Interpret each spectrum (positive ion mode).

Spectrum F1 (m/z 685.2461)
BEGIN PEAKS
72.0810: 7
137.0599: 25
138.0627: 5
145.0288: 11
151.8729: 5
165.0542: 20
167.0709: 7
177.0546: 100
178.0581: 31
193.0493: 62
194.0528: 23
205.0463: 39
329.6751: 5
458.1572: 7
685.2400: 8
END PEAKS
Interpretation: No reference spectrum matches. No confident formula. Low-mass fragments fit 137.0599 C8H9O2+, 72.0810 C4H10N+. RT = 3.3 min

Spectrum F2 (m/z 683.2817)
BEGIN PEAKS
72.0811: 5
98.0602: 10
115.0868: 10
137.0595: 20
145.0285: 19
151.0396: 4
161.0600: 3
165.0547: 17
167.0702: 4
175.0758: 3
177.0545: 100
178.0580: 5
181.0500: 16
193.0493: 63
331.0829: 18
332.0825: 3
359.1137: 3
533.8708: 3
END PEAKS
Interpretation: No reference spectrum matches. No confident formula. Low-mass fragments fit 115.0868 C5H11N2O+, 98.0602 C5H8NO+, 72.0811 C4H10N+. RT = 3.3 min

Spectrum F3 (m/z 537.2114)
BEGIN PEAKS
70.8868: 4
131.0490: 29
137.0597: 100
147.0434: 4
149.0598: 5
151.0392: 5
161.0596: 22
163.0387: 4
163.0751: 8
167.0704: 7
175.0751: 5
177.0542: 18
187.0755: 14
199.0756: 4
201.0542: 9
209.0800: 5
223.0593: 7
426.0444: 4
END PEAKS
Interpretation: Likely formula C30H32O9 ([M+H]+, ion C30H33O9+). RT = 3.3 min.
Peak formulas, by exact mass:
  223.0593 = C11H11O5+
  209.0800 = C11H13O4+
  201.0542 = C12H9O3+
  199.0756 = C13H11O2+
  187.0755 = C12H11O2+
  177.0542 = C10H9O3+
  175.0751 = C11H11O2+
  167.0704 = C9H11O3+
  163.0751 = C10H11O2+
  163.0387 = C9H7O3+
  161.0596 = C10H9O2+
  151.0392 = C8H7O3+
  149.0598 = C9H9O2+
  147.0434 = C9H7O2+
  137.0597 = C8H9O2+
  131.0490 = C9H7O+

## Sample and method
Source given for the study: C57BL/6N
Acquired on: Q Exactive
Study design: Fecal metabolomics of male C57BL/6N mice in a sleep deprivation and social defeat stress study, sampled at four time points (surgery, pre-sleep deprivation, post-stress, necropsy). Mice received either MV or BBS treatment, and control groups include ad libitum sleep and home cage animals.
Sample metadata: method: C18 reverse phase, positive mode, Q Exactive; time: necropsy; latitude and longitude as deposited: 42.06 N, 87.67 W; extract: methanol-water (1:1); material: rodent bedding
Project: ONR Primary - Stool
Tags: sleep, GNPS, ONR, Stool, Metabolomics
